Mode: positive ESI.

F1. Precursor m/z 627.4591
244.1333 17.97 <C15H18NO2+>, 262.1436 18.93 <C15H20NO3+>, 266.1385 82.76 <C14H20NO4+>, 284.1492 28.00 <C14H22NO5+>, 290.1388 16.97 <C16H20NO4+>, 308.1487 100.00 <C16H22NO5+>, 309.1523 17.83, 364.2119 14.94, 396.2751 23.78 <C22H38NO5+>, 568.4210 17.58 <C32H58NO7+ (C2H5NO lost)>
Best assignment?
Ion formula probably C34H63N2O8+. Eluted at 5.8 min.

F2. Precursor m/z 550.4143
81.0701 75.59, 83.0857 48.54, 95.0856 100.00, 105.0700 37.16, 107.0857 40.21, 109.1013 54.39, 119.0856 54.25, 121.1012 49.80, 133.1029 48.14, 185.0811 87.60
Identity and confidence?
By mass alone: 121.1012 C9H13+, 119.0856 C9H11+, 109.1013 C8H13+, 107.0857 C8H11+, 105.0700 C8H9+, 95.0856 C7H11+, 83.0857 C6H11+, 81.0701 C6H9+. Formula candidates: C29H60NO6S+ 0.14. Eluted at 5.8 min.

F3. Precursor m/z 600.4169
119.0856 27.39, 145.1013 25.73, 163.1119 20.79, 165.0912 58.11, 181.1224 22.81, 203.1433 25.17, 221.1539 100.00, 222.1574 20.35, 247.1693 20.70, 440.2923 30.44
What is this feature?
Ion formula probably C40H55O4+. The selected precursor is its M+1 isotope peak. Eluted at 5.8 min.

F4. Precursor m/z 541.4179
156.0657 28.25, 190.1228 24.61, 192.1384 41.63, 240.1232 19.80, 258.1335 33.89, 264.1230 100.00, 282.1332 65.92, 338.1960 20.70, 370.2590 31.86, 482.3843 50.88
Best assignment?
By mass alone: 156.0657 C7H10NO3+. Eluted at 5.8 min.

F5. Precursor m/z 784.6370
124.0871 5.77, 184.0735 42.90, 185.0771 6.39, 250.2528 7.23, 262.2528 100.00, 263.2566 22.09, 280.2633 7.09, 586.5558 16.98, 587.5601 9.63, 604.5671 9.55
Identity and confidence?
By mass alone: 124.0871 C6H10N3+. Eluted at 5.9 min.

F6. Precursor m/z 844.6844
81.0701 21.72 <C6H9+>, 95.0856 22.27 <C7H11+>, 262.2529 67.97 <C18H32N+>, 280.2633 59.72 <C18H34NO+>, 298.2738 26.42 <C18H36NO2+>, 565.2425 21.59, 646.6114 22.39 <C42H80NO3+ (C6H14O7 lost)>, 664.6239 100.00 <C42H82NO4+ (C6H12O6 lost)>, 665.6279 60.45, 682.6344 23.43 <C42H84NO5+ (C6H10O5 lost)>
Annotation?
Tentatively the lipid HexCer 42:1;O4 (C48H93NO10, [M+H]+). Eluted at 5.9 min.

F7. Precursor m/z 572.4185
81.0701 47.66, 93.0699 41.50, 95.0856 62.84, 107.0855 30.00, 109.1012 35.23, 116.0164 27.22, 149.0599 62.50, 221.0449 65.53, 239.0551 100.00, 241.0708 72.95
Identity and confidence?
By mass alone: 109.1012 C8H13+, 107.0855 C8H11+, 95.0856 C7H11+, 93.0699 C7H9+, 81.0701 C6H9+. Eluted at 5.9 min.

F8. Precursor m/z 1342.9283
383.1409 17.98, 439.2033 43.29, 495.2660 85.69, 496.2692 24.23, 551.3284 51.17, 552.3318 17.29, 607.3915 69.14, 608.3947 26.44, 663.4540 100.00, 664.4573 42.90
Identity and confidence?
Ion formula probably C84H130NO8P2+. Another ion of the same compound would help confirm this. Some main peaks are unassigned, so the spectrum may be mixed. Eluted at 5.9 min.

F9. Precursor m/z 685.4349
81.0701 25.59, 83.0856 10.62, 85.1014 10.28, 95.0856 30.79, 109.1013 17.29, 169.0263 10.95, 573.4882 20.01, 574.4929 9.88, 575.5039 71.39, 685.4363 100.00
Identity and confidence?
The ion is C42H63NaO4P+. Another ion of the same compound would help confirm this. Eluted at 5.9 min.

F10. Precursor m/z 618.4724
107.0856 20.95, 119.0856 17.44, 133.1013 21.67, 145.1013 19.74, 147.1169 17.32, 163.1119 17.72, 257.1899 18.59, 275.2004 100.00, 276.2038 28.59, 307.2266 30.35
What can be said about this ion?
Formula candidates: C37H64NO6+ 0.68. If C37H64NO6+: peaks explained: 307.2266 C19H31O3+, 275.2004 C18H27O2+, 257.1899 C18H25O+, 163.1119 C11H15O+, 147.1169 C11H15+, 145.1013 C11H13+, 133.1013 C10H13+, 119.0856 C9H11+, 107.0856 C8H11+. Eluted at 5.9 min.

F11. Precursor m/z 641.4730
216.1386 17.66 <C14H18NO+>, 234.1491 24.61 <C14H20NO2+>, 235.1331 13.98 <C14H19O3+>, 244.1332 9.00 <C15H18NO2+>, 262.1436 15.93 <C15H20NO3+>, 280.1541 100.00 <C15H22NO4+>, 281.1623 13.07 <C15H23NO4+•>, 298.1644 55.42 <C15H24NO5+>, 299.1681 9.45, 410.2904 8.18 <C23H40NO5+>
Which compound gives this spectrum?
Ion formula probably C35H65N2O8+. Eluted at 5.9 min.

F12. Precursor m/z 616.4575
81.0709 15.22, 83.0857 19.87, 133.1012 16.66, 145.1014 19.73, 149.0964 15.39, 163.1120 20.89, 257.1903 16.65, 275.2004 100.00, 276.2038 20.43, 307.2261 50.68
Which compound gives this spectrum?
By mass alone: 163.1120 C11H15O+, 149.0964 C10H13O+, 145.1014 C11H13+, 133.1012 C10H13+, 83.0857 C6H11+. Eluted at 5.9 min.

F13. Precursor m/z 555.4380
107.0492 4.79 <C7H7O+>, 163.1118 11.16 <C11H15O+>, 181.1224 5.23 <C11H17O2+>, 190.1227 19.73 <C12H16NO+>, 208.1334 18.64 <C12H18NO2+>, 218.1179 7.52 <C13H16NO2+>, 236.1282 32.40 <C13H18NO3+>, 237.1317 5.30, 254.1387 100.00 <C13H20NO4+>, 255.1420 16.60
Best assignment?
Ion formula probably C31H59N2O6+. Eluted at 5.9 min.

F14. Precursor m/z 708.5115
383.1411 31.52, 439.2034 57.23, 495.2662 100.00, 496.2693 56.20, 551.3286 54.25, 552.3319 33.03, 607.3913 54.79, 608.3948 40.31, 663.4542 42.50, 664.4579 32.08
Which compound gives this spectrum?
Precursor loses C2H7N to 663.4542. Formula candidates: C37H76NO7P2+ 0.16. Eluted at 5.9 min.

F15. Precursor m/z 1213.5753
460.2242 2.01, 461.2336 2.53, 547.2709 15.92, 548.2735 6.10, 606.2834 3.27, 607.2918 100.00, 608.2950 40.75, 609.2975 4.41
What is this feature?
Ion formula probably C72H77N8O10+. Some main peaks are unassigned, so the spectrum may be mixed. Eluted at 5.9 min.

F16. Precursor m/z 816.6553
81.0701 13.06 <C6H9+>, 95.0856 14.61 <C7H11+>, 262.2528 67.87 <C18H32N+>, 280.2632 59.13 <C18H34NO+>, 298.2735 20.70 <C18H36NO2+>, 618.5823 19.06 <C40H76NO3+ (C6H14O7 lost)>, 636.5931 100.00 <C40H78NO4+ (C6H12O6 lost)>, 637.5964 55.52, 654.6035 25.59 <C40H80NO5+ (C6H10O5 lost)>, 655.6071 13.37
Best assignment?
Likely formula C46H89NO10 ([M+H]+, ion C46H90NO10+). Eluted at 5.9 min.

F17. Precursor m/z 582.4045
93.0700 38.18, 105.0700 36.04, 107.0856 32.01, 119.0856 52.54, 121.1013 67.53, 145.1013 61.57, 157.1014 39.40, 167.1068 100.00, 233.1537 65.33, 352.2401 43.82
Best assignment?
By mass alone: 157.1014 C12H13+, 145.1013 C11H13+, 121.1013 C9H13+, 119.0856 C9H11+, 107.0856 C8H11+, 105.0700 C8H9+, 93.0700 C7H9+. Eluted at 5.9 min.

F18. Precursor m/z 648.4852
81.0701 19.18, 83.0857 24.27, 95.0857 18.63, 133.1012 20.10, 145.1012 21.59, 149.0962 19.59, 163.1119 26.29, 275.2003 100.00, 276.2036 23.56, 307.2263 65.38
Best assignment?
Formula candidates: C38H66NO7+ 0.67. The first would be C38H65NO7 as [M+H]+. If C38H66NO7+: main product ions: 307.2263 C19H31O3+, 275.2003 C18H27O2+, 163.1119 C11H15O+, 149.0962 C10H13O+, 145.1012 C11H13+, 133.1012 C10H13+, 95.0857 C7H11+, 83.0857 C6H11+, 81.0701 C6H9+. Eluted at 5.9 min.

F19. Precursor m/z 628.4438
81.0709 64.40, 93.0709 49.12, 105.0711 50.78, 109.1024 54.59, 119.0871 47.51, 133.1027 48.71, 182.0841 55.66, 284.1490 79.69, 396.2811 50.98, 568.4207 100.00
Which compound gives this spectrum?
Precursor loses C2H4O2 to 568.4207. Eluted at 6.0 min.

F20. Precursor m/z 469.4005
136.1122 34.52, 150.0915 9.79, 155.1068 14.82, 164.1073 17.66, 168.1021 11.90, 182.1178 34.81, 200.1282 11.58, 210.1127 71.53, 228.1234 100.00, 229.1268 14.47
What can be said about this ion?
Formula candidates: C27H53N2O4+ 0.57. The first would be C27H52N2O4 as [M+H]+. If C27H53N2O4+: assigned ions: 228.1234 C11H18NO4+, 210.1127 C11H16NO3+, 200.1282 C10H18NO3+, 182.1178 C10H16NO2+, 168.1021 C9H14NO2+, 164.1073 C10H14NO+, 155.1068 C9H15O2+, 150.0915 C9H12NO+, 136.1122 C9H14N+. Eluted at 6.0 min.

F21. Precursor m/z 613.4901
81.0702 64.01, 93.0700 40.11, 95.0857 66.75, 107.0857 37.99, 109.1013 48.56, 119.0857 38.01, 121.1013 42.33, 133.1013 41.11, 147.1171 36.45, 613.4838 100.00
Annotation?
By mass alone: 147.1171 C11H15+, 133.1013 C10H13+, 121.1013 C9H13+, 119.0857 C9H11+, 109.1013 C8H13+, 107.0857 C8H11+, 95.0857 C7H11+, 93.0700 C7H9+, 81.0702 C6H9+. Eluted at 6.0 min.

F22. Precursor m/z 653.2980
311.2941 23.65, 465.2289 24.99, 503.2443 36.40, 535.2711 43.46, 536.2740 20.78, 579.2611 82.47 <C34H35N4O5+ (C3H6O2 lost)>, 580.2637 37.30, 594.2839 21.19, 621.2718 29.61 <C36H37N4O6+ (CH4O lost)>, 653.2977 100.00 <precursor>
Identity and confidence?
Likely formula C37H40N4O7 ([M+H]+, ion C37H41N4O7+). Eluted at 6.0 min.
Chance of each structure for C37H40N4O7 [M+H]+: C=Cc1c2[nH]c(c1C)C=C1N=C(C(=C(O)C(=O)OC)C3=NC(=CC4=NC(=C2)C(C)=C4CC)C(C)=C3C(=O)OC)C(CCC(=O)OC)C1C 0.12 | other 0.88

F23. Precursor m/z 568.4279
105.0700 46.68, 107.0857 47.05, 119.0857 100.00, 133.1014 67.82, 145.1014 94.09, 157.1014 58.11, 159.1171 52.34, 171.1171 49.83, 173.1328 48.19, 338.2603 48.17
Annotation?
By mass alone: 173.1328 C13H17+, 171.1171 C13H15+, 159.1171 C12H15+, 157.1014 C12H13+, 145.1014 C11H13+, 133.1014 C10H13+, 119.0857 C9H11+, 107.0857 C8H11+, 105.0700 C8H9+. Formula candidates: C36H59NO2P+ 0.15. Eluted at 6.0 min.

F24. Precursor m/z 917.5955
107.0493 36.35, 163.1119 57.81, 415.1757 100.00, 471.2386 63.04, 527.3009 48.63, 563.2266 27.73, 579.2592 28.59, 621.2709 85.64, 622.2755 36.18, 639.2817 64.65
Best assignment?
Ion formula probably C56H87O6P2+. Another ion of the same compound would help confirm this. Eluted at 6.0 min.

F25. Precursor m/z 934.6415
83.0494 27.03 <C5H7O+>, 107.0492 29.27 <C7H7O+ hydroxybenzyl>, 163.1119 59.38 <C11H15O+>, 219.1747 51.42 <C15H23O+>, 415.1755 100.00 <C23H27O7+>, 416.1791 25.54, 471.2380 75.00 <C27H35O7+>, 527.3007 71.68 <C31H43O7+>, 528.3039 26.66, 581.2386 29.08 <C32H37O10+>
Best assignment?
[M+NH4]+ of C56H84O10, probably CC(C)(C)c1cc(CCC(=O)OCC(CO)(COC(=O)CCc2cc(C(C)(C)C)c(O)c(C(C)(C)C)c2)COC(=O)CCc2cc(C(C)(C)C)c(O)c(C(C)(C)C)c2)cc(C(C)(C)C)c1O. Eluted at 6.0 min.
Chance of each structure for C56H84O10 [M+NH4]+: CC(C)(C)c1cc(CCC(=O)OCC(CO)(COC(=O)CCc2cc(C(C)(C)C)c(O)c(C(C)(C)C)c2)COC(=O)CCc2cc(C(C)(C)C)c(O)c(C(C)(C)C)c2)cc(C(C)(C)C)c1O 0.75 | other 0.25

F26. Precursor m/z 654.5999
81.0701 28.00 <C6H9+>, 95.0856 26.39 <C7H11+>, 109.1014 16.05 <C8H13+>, 262.2530 81.64 <C18H32N+>, 263.2595 15.89, 280.2634 72.90 <C18H34NO+>, 298.2735 27.54 <C18H36NO2+>, 618.5833 17.49 <C40H76NO3+ (2 H2O lost)>, 636.5941 100.00 <C40H78NO4+ (H2O lost)>, 637.5961 50.93
What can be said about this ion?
Ion formula probably C40H80NO5+. This scan alone may not settle the call. Eluted at 6.0 min.

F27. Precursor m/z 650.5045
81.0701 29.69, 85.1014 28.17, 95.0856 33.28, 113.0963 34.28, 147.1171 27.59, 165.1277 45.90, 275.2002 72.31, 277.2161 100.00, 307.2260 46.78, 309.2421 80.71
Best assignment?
By mass alone: 165.1277 C11H17O+, 147.1171 C11H15+, 113.0963 C7H13O+, 95.0856 C7H11+, 85.1014 C6H13+, 81.0701 C6H9+. Eluted at 6.0 min.

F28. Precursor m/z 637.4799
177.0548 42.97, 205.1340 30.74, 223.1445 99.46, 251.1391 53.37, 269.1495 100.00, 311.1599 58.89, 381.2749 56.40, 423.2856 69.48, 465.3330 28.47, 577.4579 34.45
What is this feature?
Precursor loses C2H4O2 to 577.4579. Formula candidates: C36H65N2O7+ 0.56. If C36H65N2O7+: assigned ions: 577.4579 C34H61N2O5+, 465.3330 C26H45N2O5+, 423.2856 C23H39N2O5+, 381.2749 C21H37N2O4+, 311.1599 C15H23N2O5+, 269.1495 C13H21N2O4+, 251.1391 C13H19N2O3+, 223.1445 C12H19N2O2+, 205.1340 C12H17N2O+, 177.0548 C10H9O3+. Eluted at 6.1 min.

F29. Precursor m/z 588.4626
81.0701 14.31 <C6H9+>, 133.1013 15.50 <C10H13+>, 145.1013 14.56 <C11H13+>, 149.0963 15.67 <C10H13O+>, 163.1120 17.49 <C11H15O+>, 223.1331 16.33 <C13H19O3+>, 257.1899 14.34 <C18H25O+>, 275.2004 100.00 <C18H27O2+>, 276.2038 20.79, 293.2108 28.69 <C18H29O3+>
Annotation?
Ion formula probably C36H62NO5+. Eluted at 6.1 min.

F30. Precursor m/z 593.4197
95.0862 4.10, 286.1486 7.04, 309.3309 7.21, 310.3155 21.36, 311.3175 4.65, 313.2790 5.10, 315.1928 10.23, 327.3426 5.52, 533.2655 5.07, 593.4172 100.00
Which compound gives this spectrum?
By mass alone: 95.0862 C7H11+. Eluted at 6.1 min.

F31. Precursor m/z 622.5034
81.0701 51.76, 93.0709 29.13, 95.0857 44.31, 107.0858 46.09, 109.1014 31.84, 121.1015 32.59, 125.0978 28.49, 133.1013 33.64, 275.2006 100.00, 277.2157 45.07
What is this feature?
Formula candidates: C37H68NO6+ 0.62. The first would be C37H64O6 as [M+NH4]+. If C37H68NO6+: fragments: 277.2157 C18H29O2+, 275.2006 C18H27O2+, 133.1013 C10H13+, 121.1015 C9H13+, 109.1014 C8H13+, 107.0858 C8H11+, 95.0857 C7H11+, 93.0709 C7H9+, 81.0701 C6H9+. Eluted at 6.1 min.

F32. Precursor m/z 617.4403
81.0701 2.29, 117.0335 2.33, 145.0286 21.25 <C9H5O2+>, 146.0319 2.12, 177.0549 100.00 <C10H9O3+>, 178.0582 11.77, 305.2102 2.35, 617.4407 2.13 <precursor>
Identity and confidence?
Tentatively COc1cc(C=CC(=O)OCC2COC(=O)CCCCCCCCCCCCCCCCCCCCCCCO2)ccc1O or a related isomer (C37H60O7, [M+H]+). Eluted at 6.1 min.
Chance of each structure: COc1cc(C=CC(=O)OCC2COC(=O)CCCCCCCCCCCCCCCCCCCCCCCO2)ccc1O as [M+H]+ 0.32 | COc1cc(C=CC(=O)OCCCCCCCCCCCCCCCCCCCCCCCC(=O)OCC(O)CO)ccc1O as [M+H-H2O]+ 0.09 | other 0.59

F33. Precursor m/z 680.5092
81.0702 21.13 <C6H9+>, 137.0599 85.21 <C8H9O2+>, 277.1798 100.00 <C17H25O3+>, 295.1899 36.28 <C17H27O4+>, 306.1331 24.80 <C16H20NO5+>, 337.2739 56.79 <C21H37O3+>, 351.2171 22.50 <C20H31O5+>, 495.2670 32.52, 613.4473 79.15 <C38H61O6+ (CH9NO2 lost)>, 614.4509 38.70
Best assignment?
Ion formula probably C39H70NO8+. Eluted at 6.1 min.

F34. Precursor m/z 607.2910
217.1230 6.77 <C14H17O2+>, 258.1487 9.89 <C16H20NO2+>, 275.2007 16.99 <C18H27O2+>, 276.1591 13.85 <C16H22NO3+>, 434.2916 7.34, 460.2252 5.91, 461.2323 8.02, 547.2709 37.40 <C34H35N4O3+ (C2H4O2 lost)>, 548.2738 17.09, 607.2922 100.00 <precursor>
Best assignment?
Ion formula probably C36H39N4O5+. Eluted at 6.1 min.

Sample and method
Source: Zea mays
Mass spectrometer: Q-Exactive
Preparation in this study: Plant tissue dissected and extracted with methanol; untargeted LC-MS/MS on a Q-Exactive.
Treatment: untreated control
Extract: methanol
Material: corn plant tissue
Title: Corn-Bacillus Interaction V
Keywords: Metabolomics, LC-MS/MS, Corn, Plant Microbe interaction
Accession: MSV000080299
